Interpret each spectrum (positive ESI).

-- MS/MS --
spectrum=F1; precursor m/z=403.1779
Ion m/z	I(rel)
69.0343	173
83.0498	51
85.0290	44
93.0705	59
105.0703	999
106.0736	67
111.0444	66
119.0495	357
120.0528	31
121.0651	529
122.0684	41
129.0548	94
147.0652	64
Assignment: Likely formula C22H26O7 ([M+H]+, ion C22H27O7+). Estimated probability 0.80. Retention 13.2 min.
Candidates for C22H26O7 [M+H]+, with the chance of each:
- Cc1ccc(C2OC3COC(c4ccc(CO)cc4)OC3C(C(O)CO)O2)cc1 (in silico), p=15%
- other, p=85%
Peak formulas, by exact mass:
- 147.0652 C6H11O4+
- 129.0548 C6H9O3+
- 121.0651 C8H9O+
- 119.0495 C8H7O+
- 111.0444 C6H7O2+
- 105.0703 C8H9+
- 93.0705 C7H9+
- 85.0290 C4H5O2+
- 83.0498 C5H7O+
- 69.0343 C4H5O+

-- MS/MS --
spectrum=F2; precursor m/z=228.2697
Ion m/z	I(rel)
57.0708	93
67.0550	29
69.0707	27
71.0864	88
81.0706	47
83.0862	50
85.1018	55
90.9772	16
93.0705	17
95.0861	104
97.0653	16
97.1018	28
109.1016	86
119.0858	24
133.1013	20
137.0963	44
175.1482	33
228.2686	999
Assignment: Likely formula C15H30 ([M+NH4]+, ion C15H34N+). Retention 13.0 min.

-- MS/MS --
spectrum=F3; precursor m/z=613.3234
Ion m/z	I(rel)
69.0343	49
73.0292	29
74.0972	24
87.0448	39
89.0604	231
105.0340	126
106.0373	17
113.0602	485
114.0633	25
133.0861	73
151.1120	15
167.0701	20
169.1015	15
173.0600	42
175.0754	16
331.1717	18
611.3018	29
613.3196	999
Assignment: Candidate ion formulas, none certain: C31H49O12+ (score 0.66, explains 85%). If right, neutral C31H48O12, [M+H]+. Under C31H49O12+: fragments: 173.0600 C11H9O2+, 167.0701 C9H11O3+, 113.0602 C6H9O2+, 105.0340 C7H5O+, 89.0604 C4H9O2+, 87.0448 C4H7O2+, 73.0292 C3H5O2+, 69.0343 C4H5O+. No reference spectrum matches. Retention 13.0 min.

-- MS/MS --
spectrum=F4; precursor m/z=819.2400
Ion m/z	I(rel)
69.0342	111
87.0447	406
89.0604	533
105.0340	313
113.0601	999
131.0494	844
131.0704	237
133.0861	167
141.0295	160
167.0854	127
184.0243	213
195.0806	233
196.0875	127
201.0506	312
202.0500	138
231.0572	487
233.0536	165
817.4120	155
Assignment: Fragments with one fitting formula: 141.0295 C5H5N2O3+, 113.0601 C6H9O2+, 89.0604 C4H9O2+, 87.0447 C4H7O2+, 69.0342 C4H5O+. Commonly read as 89.0604 (polyethylene glycol unit), though other structures fit. No formula scored well. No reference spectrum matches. Retention 13.0 min.

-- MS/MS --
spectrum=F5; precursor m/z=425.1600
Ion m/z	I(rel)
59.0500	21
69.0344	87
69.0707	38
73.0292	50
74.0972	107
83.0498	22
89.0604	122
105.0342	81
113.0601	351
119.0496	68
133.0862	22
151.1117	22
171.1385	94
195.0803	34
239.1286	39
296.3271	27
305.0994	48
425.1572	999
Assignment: Best ion formula, uncertain: C22H26NaO7+. Another ion of the same compound would help confirm this. Estimated probability 0.68. Retention 13.1 min.
Peak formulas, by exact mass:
- 425.1572 C22H26NaO7+ (precursor)
- 305.0994 C14H18NaO6+
- 239.1286 C13H19O4+
- 195.0803 C14H11O+
- 171.1385 C10H19O2+
- 151.1117 C10H15O+
- 119.0496 C8H7O+
- 113.0601 C6H9O2+
- 105.0342 C7H5O+
- 89.0604 C4H9O2+
- 83.0498 C5H7O+
- 73.0292 C3H5O2+
- 69.0707 C5H9+
- 69.0344 C4H5O+
- 59.0500 C3H7O+

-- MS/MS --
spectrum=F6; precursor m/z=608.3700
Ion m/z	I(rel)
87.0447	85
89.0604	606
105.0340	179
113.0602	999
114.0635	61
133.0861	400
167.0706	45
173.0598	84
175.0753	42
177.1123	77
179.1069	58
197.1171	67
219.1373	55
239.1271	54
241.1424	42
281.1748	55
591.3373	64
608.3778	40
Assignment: Fragments with one fitting formula: 113.0602 C6H9O2+, 89.0604 C4H9O2+, 87.0447 C4H7O2+. Commonly read as 89.0604 (polyethylene glycol unit), though other structures fit. No formula scored well. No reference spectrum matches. Retention 13.1 min.

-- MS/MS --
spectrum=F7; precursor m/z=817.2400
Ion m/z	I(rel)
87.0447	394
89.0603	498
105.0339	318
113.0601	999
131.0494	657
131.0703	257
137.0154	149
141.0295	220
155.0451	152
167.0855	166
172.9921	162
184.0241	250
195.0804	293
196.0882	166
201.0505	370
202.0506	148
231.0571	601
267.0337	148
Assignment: Fragments with one fitting formula: 155.0451 C6H7N2O3+, 141.0295 C5H5N2O3+, 89.0603 C4H9O2+, 87.0447 C4H7O2+. Commonly read as 89.0603 (polyethylene glycol unit), though other structures fit. No formula scored well. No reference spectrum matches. Retention 13.2 min.

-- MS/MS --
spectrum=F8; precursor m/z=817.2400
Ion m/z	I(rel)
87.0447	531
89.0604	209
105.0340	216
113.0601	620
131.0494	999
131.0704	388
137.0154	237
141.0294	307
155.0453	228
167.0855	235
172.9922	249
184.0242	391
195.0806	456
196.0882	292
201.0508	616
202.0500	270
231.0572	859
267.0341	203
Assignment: Fragments with one fitting formula: 155.0453 C6H7N2O3+, 141.0294 C5H5N2O3+, 89.0604 C4H9O2+, 87.0447 C4H7O2+. Commonly read as 89.0604 (polyethylene glycol unit), though other structures fit. No formula scored well. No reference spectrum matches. Retention 13.3 min.

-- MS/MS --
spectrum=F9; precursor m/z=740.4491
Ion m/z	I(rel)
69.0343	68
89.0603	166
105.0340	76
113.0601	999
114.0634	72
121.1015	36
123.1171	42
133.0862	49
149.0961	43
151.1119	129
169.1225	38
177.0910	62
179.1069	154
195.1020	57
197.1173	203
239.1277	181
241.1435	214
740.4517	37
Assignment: Fragments with one fitting formula: 89.0603 C4H9O2+, 69.0343 C4H5O+. Commonly read as 89.0603 (polyethylene glycol unit), though other structures fit. No formula scored well. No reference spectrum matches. Retention 13.2 min.

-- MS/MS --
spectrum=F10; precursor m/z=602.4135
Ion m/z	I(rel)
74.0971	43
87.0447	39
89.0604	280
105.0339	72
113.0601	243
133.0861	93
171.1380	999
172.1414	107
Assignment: Likely formula C28H56O12 ([M+NH4]+, ion C28H60NO12+). Estimated probability 0.84. Retention 13.3 min.
Candidates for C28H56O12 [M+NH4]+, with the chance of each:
- CCCCCCCC(=O)OCCOCCOCCOCCOCCOCCOCCOCCOCCOCCO, p=45%
- CCCCC(CC)C(=O)OCCOCCOCCOCCOCCOCCOCCOCCOCCOCCO, p=22%
- other, p=33%
Peak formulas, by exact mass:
- 171.1380 C10H19O2+
- 113.0601 C6H9O2+
- 105.0339 C7H5O+
- 89.0604 C4H9O2+

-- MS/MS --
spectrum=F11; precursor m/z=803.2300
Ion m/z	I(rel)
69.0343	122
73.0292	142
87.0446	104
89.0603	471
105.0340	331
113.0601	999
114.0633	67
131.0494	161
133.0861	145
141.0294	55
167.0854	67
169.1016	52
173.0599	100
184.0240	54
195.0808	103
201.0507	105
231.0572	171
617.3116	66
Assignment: Fragments with one fitting formula: 169.1016 C13H13+, 141.0294 C5H5N2O3+, 89.0603 C4H9O2+, 87.0446 C4H7O2+, 73.0292 C3H5O2+, 69.0343 C4H5O+. Commonly read as 89.0603 (polyethylene glycol unit), though other structures fit. No formula scored well. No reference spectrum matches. Retention 13.2 min.

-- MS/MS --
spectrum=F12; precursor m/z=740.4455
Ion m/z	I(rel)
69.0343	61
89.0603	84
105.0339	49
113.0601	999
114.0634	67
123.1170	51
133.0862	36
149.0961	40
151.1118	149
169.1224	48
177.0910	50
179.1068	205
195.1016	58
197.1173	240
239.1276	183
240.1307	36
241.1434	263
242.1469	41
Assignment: Fragments with one fitting formula: 123.1170 C9H15+, 89.0603 C4H9O2+, 69.0343 C4H5O+. Candidate ion formulas, none certain: C35H66NO15+ (score 0.25, explains 87%). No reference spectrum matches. Retention 13.4 min.

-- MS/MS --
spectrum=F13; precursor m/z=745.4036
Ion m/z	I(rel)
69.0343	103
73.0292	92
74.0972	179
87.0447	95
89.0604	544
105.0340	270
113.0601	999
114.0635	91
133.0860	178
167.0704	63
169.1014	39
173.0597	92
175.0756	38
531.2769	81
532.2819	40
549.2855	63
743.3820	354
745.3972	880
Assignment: Fragments with one fitting formula: 89.0604 C4H9O2+, 87.0447 C4H7O2+, 74.0972 C4H12N+, 73.0292 C3H5O2+, 69.0343 C4H5O+. Commonly read as 89.0604 (polyethylene glycol unit), though other structures fit. No formula scored well. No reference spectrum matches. Retention 13.2 min.

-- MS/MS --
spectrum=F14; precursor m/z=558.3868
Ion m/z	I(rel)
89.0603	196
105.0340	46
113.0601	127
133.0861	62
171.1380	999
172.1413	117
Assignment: Likely formula C26H52O11 ([M+NH4]+, ion C26H56NO11+). Estimated probability 0.77. Retention 13.4 min.
Candidates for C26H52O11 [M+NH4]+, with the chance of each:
- CCCCC(CC)C(=O)OCCOCCOCCOCCOCCOCCOCCOCCOCCO, p=26%
- CCCCCCCC(=O)OCCOCCOCCOCCOCCOCCOCCOCCOCCO, p=18%
- other, p=56%
Peak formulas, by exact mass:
- 171.1380 C10H19O2+
- 113.0601 C6H9O2+
- 105.0340 C7H5O+
- 89.0603 C4H9O2+

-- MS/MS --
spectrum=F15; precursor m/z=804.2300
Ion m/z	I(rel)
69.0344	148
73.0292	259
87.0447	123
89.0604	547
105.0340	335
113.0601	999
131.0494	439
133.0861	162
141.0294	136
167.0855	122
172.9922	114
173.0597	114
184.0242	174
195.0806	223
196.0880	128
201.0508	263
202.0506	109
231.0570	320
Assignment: Fragments with one fitting formula: 141.0294 C5H5N2O3+, 89.0604 C4H9O2+, 87.0447 C4H7O2+, 73.0292 C3H5O2+, 69.0344 C4H5O+. Commonly read as 89.0604 (polyethylene glycol unit), though other structures fit. No formula scored well. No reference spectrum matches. Retention 13.1 min.

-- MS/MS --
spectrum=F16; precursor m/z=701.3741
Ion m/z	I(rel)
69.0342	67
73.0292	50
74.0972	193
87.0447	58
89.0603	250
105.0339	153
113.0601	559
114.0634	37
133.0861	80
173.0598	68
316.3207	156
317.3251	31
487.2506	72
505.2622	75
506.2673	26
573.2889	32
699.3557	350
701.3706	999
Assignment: Fragments with one fitting formula: 89.0603 C4H9O2+, 87.0447 C4H7O2+, 74.0972 C4H12N+, 73.0292 C3H5O2+, 69.0342 C4H5O+. Commonly read as 89.0603 (polyethylene glycol unit), though other structures fit. Candidate ion formulas, none certain: C30H57N2O16+ (score 0.10, explains 91%). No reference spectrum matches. Retention 13.3 min.

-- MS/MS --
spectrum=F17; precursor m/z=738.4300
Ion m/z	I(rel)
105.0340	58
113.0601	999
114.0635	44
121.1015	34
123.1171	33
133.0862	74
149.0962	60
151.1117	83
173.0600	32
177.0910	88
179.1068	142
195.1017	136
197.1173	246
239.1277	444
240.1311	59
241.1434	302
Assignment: Candidate ion formulas, none certain: C35H64NO15+ (score 0.30, explains 93%). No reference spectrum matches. Retention 13.2 min.

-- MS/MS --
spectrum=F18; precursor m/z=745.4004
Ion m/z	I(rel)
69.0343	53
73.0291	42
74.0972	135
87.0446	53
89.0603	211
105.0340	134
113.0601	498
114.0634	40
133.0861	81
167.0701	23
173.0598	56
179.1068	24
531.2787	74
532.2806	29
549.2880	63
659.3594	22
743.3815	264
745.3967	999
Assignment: Fragments with one fitting formula: 89.0603 C4H9O2+, 87.0446 C4H7O2+, 74.0972 C4H12N+, 73.0291 C3H5O2+, 69.0343 C4H5O+. Commonly read as 89.0603 (polyethylene glycol unit), though other structures fit. No formula scored well. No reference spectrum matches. Retention 13.4 min.

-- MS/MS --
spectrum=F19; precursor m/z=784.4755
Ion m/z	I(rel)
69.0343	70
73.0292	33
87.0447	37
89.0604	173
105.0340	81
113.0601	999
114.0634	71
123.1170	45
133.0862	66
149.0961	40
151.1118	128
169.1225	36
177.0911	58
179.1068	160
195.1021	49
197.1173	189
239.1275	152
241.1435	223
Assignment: Fragments with one fitting formula: 89.0604 C4H9O2+, 69.0343 C4H5O+. Commonly read as 89.0604 (polyethylene glycol unit), though other structures fit. No formula scored well. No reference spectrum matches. Retention 13.2 min.

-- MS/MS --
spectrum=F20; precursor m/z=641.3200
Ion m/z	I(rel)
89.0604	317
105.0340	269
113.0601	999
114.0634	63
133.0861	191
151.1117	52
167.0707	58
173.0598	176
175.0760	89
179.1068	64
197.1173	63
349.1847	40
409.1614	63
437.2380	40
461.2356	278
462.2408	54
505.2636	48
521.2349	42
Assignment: Fragments with one fitting formula: 113.0601 C6H9O2+, 89.0604 C4H9O2+. Commonly read as 89.0604 (polyethylene glycol unit), though other structures fit. No formula scored well. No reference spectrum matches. Retention 13.2 min.

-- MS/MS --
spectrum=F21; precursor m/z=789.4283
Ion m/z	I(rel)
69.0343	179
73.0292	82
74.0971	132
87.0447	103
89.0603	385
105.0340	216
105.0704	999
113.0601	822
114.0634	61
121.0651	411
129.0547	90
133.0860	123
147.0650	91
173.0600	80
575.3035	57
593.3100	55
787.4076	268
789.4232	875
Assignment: Fragments with one fitting formula: 105.0704 C8H9+, 89.0603 C4H9O2+, 87.0447 C4H7O2+, 74.0971 C4H12N+, 73.0292 C3H5O2+, 69.0343 C4H5O+. Commonly read as 89.0603 (polyethylene glycol unit), though other structures fit. No formula scored well. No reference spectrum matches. Retention 13.3 min.

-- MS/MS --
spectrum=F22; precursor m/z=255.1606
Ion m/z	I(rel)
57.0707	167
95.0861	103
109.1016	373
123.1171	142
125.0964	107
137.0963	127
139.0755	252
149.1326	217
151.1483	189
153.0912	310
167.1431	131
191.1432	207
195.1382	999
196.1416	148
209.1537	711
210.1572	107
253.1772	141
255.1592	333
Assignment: Likely formula C14H22O4 ([M+H]+, ion C14H23O4+). Estimated probability 0.86. Retention 13.2 min.
Peak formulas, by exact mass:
- 255.1592 C14H23O4+ (precursor)
- 209.1537 C13H21O2+ (CH2O2 lost)
- 195.1382 C12H19O2+ (C2H4O2 lost)
- 191.1432 C13H19O+ (CH2O2 + H2O lost)
- 167.1431 C11H19O+ (C3H4O3 lost)
- 153.0912 C9H13O2+
- 151.1483 C11H19+
- 149.1326 C11H17+
- 139.0755 C8H11O2+
- 137.0963 C9H13O+
- 125.0964 C8H13O+
- 123.1171 C9H15+
- 109.1016 C8H13+
- 95.0861 C7H11+
- 57.0707 C4H9+

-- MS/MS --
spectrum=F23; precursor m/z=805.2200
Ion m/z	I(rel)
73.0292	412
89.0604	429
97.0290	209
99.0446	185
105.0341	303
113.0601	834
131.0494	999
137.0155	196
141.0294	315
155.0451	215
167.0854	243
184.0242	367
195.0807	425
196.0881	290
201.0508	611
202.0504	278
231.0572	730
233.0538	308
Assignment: Fragments with one fitting formula: 155.0451 C6H7N2O3+, 141.0294 C5H5N2O3+, 99.0446 C5H7O2+, 97.0290 C5H5O2+, 89.0604 C4H9O2+, 73.0292 C3H5O2+. Commonly read as 89.0604 (polyethylene glycol unit), though other structures fit. No formula scored well. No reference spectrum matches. Retention 13.1 min.

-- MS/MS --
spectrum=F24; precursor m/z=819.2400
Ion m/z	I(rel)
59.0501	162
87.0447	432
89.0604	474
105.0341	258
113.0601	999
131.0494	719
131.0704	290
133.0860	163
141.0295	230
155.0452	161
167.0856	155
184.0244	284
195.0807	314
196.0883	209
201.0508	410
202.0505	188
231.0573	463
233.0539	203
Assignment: Fragments with one fitting formula: 155.0452 C6H7N2O3+, 141.0295 C5H5N2O3+, 113.0601 C6H9O2+, 89.0604 C4H9O2+, 87.0447 C4H7O2+, 59.0501 C3H7O+. Commonly read as 89.0604 (polyethylene glycol unit), though other structures fit. No formula scored well. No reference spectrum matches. Retention 13.2 min.

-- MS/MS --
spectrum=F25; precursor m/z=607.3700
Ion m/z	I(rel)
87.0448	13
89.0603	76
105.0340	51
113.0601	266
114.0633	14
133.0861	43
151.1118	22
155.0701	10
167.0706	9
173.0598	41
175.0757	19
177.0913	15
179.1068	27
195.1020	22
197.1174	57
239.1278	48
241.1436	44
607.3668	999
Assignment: Likely formula C28H56O12 ([M+Na]+, ion C28H56NaO12+). Another ion of the same compound would help confirm this. Estimated probability 0.73. Retention 13.3 min.
Peak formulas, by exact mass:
- 607.3668 C28H56NaO12+ (precursor)
- 241.1436 C13H21O4+
- 239.1278 C13H19O4+
- 197.1174 C11H17O3+
- 195.1020 C11H15O3+
- 179.1068 C11H15O2+
- 177.0913 C11H13O2+
- 175.0757 C11H11O2+
- 173.0598 C11H9O2+
- 151.1118 C10H15O+
- 113.0601 C6H9O2+
- 105.0340 C7H5O+
- 89.0603 C4H9O2+
- 87.0448 C4H7O2+

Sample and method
Organism: Theonella swinhoei
Acquired on: Q Exactive
Strain: yellow chemotype
Study: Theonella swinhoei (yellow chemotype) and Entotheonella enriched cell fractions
